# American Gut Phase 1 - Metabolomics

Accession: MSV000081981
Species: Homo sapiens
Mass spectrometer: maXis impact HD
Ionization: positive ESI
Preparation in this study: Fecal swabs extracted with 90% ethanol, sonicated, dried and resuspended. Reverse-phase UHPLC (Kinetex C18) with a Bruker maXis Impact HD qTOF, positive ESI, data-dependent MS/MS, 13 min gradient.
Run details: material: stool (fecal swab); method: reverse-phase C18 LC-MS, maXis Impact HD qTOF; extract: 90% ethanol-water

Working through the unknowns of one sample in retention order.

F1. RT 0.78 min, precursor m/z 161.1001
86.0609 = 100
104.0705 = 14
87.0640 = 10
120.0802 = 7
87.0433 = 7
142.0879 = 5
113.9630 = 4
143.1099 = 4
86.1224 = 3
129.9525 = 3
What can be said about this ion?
No formula scored well. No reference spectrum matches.

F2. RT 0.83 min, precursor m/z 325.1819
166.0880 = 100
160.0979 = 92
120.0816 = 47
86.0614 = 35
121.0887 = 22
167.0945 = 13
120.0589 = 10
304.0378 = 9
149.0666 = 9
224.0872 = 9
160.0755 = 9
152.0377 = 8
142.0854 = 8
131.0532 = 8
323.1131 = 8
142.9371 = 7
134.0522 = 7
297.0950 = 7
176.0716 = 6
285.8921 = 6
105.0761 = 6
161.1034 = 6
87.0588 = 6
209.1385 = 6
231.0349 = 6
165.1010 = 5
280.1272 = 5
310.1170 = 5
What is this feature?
Low-mass fragments fit 120.0816 C8H10N+, 86.0614 C4H8NO+. No formula scored well. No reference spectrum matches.

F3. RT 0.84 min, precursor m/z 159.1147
86.0614 = 100 (C4H8NO+ (C3H7NO lost))
100.0752 = 41 (C5H10NO+ (C2H5NO lost))
159.1141 = 28 (C7H15N2O2+ precursor)
104.0700 = 9 (C4H10NO2+ (C3H5N lost))
142.1245 = 9
86.0962 = 8 (C5H12N+ (C2H3NO2 lost))
142.0858 = 8 (C7H12NO2+ (NH3 lost))
145.9413 = 6
131.0850 = 6
141.0452 = 6
78.9971 = 5
125.0030 = 5
128.9445 = 5
124.9646 = 5
114.9750 = 4
139.0551 = 4
114.1120 = 4
135.9578 = 4
87.0473 = 3
113.9619 = 3
Identity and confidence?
Likely formula C7H14N2O2 ([M+H]+, ion C7H15N2O2+). A better scan would help confirm this. Estimated probability 0.85.

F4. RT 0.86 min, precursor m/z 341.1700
182.0797 = 100 (C7H13NNaO3+ (C7H13NO3 lost))
279.1224 = 11 (C13H20NaO5+ (CH6N2O lost))
173.1255 = 10
204.0698 = 9
96.0477 = 9
217.1219 = 9 (C12H18NaO2+ (C2H8N2O4 lost))
158.9818 = 8
231.0835 = 8 (C8H16NaO6+ (C6H10N2 lost))
166.0980 = 7
190.8696 = 7
200.0603 = 7
205.1181 = 7 (C8H17N2O4+ (C6H9NaO2 lost))
322.1396 = 7
147.0490 = 6
302.1547 = 6
188.0961 = 6
110.0737 = 6
176.1070 = 5
255.0353 = 5
300.8458 = 5
326.1233 = 5
Annotation?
Ion formula probably C14H26N2NaO6+. This ion alone may not settle the call. Estimated probability 0.84.

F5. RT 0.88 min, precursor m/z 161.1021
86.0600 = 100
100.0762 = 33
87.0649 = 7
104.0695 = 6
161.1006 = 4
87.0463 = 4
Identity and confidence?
Low-mass fragments fit 86.0600 C4H8NO+. Formula candidates: C5H13N4O2+ (65% of fragment height). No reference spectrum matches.

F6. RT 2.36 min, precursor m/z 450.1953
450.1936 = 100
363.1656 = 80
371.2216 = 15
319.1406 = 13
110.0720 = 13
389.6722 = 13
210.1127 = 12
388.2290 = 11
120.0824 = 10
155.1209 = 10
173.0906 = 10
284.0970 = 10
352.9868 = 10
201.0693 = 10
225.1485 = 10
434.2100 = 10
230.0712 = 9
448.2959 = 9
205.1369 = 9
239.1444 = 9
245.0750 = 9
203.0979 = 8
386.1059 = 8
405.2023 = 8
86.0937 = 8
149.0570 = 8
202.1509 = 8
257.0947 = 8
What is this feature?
Low-mass fragments fit 120.0824 C8H10N+. No formula scored well. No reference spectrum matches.

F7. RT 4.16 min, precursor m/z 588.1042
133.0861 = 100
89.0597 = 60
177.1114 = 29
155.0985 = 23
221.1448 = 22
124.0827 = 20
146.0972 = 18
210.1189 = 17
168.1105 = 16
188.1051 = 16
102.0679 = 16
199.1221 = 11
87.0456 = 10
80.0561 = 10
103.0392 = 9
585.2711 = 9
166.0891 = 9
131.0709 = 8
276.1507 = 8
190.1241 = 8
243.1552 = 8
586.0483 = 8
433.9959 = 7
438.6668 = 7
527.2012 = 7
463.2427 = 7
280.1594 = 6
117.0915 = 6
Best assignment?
Low-mass fragments fit 103.0392 C4H7O3+, 89.0597 C4H9O2+, 87.0456 C4H7O2+. No formula scored well. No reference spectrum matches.

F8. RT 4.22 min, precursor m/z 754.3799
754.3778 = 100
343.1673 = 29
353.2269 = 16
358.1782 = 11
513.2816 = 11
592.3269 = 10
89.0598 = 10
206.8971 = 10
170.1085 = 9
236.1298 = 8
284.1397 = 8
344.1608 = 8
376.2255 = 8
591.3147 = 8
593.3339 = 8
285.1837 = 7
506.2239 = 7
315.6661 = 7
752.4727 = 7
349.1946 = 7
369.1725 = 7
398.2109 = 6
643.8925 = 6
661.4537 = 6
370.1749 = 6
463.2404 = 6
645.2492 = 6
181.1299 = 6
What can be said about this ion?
Mass differences fit C6H10O5 to 592.3269. Low-mass fragments fit 89.0598 C4H9O2+. No formula scored well. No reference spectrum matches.

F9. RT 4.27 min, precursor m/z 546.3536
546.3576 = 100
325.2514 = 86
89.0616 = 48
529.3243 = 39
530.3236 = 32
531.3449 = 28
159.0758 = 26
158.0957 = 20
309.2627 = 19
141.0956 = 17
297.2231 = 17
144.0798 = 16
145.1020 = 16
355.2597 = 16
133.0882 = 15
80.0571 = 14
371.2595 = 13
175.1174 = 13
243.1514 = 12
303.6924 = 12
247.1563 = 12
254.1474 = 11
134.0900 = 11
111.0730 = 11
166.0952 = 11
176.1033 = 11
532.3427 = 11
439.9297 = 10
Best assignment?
Low-mass fragments fit 145.1020 C11H13+, 89.0616 C4H9O2+. No formula scored well. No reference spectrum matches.

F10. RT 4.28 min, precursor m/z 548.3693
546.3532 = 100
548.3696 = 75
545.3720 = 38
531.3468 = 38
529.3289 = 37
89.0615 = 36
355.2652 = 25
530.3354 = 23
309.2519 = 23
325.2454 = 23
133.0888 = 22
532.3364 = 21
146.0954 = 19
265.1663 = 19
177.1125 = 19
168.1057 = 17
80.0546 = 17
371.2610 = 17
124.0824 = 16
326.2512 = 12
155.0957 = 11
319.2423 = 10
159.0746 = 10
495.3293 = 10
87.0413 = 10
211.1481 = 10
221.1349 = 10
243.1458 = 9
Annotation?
Mass differences fit NH3 to 531.3468. Low-mass fragments fit 89.0615 C4H9O2+. No formula scored well. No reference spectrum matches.

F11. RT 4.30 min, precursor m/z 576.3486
133.0872 = 100
102.0690 = 38
89.0596 = 32
177.1111 = 27
97.0642 = 19
221.1366 = 19
574.3390 = 19
124.0793 = 17
130.0848 = 16
574.3788 = 16
212.1175 = 15
117.0930 = 14 (C6H13O2+)
232.1320 = 13 (C12H19NNaO2+)
199.1215 = 12
569.2136 = 12
178.1150 = 11
393.2081 = 11
204.1384 = 11
245.0513 = 11
246.2621 = 11
551.3191 = 11
156.1037 = 11 (C8H14NO2+)
235.7635 = 11
261.1349 = 11
569.3259 = 11
80.0568 = 11
122.0578 = 11 (C5H9NNaO+)
573.3109 = 11
What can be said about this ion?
Ion formula probably C30H51NNaO8+. This ion alone may not settle the call. Estimated probability 0.58.

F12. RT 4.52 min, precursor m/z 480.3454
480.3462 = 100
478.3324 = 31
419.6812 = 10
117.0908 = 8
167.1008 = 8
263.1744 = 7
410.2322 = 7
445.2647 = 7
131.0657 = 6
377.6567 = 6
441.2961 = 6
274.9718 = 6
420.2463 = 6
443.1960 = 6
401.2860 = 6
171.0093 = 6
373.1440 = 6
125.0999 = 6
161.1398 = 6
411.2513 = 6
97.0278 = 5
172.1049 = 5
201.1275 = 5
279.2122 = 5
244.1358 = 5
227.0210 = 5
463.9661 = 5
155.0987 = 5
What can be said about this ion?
Low-mass fragments fit 161.1398 C6H17N4O+. No formula scored well. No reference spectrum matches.

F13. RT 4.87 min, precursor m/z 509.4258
266.2096 = 100 (C14H29NNaO2+)
267.2168 = 18
81.0715 = 11 (C6H9+)
473.3456 = 10
229.1676 = 10
416.2698 = 10
123.0815 = 9 (C8H11O+)
447.1951 = 9
507.2641 = 9
177.1111 = 9
357.1834 = 9
473.2288 = 9
507.3833 = 9
205.1022 = 8
215.1813 = 8 (C16H23+)
221.1250 = 8
353.1107 = 8
135.0795 = 8 (C7H12NaO+)
151.1042 = 8
199.0956 = 8 (C8H16NaO4+)
267.1882 = 8
478.2679 = 8
497.3560 = 8
173.0520 = 7
218.1681 = 7
449.1298 = 7
482.2933 = 7
482.4129 = 7
What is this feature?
Likely formula C14H29NO2 ([2M+Na]+, ion C28H58N2NaO4+). This ion alone may not settle the call. Estimated probability 0.75.

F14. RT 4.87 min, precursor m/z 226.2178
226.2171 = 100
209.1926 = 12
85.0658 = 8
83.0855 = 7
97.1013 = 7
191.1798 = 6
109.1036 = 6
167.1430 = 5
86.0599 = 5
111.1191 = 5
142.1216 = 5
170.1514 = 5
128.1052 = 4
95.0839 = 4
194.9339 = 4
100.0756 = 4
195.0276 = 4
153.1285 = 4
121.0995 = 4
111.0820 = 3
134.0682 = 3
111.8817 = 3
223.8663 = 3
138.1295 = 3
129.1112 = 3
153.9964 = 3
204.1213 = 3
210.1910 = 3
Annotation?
Ion formula probably C14H28NO+.

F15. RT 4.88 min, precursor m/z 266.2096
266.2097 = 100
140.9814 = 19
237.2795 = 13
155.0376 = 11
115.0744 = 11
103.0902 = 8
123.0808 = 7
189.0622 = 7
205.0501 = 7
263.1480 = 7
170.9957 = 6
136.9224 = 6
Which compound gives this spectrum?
Composition C14H29NNaO2+; not identified further. This ion alone may not settle the call.
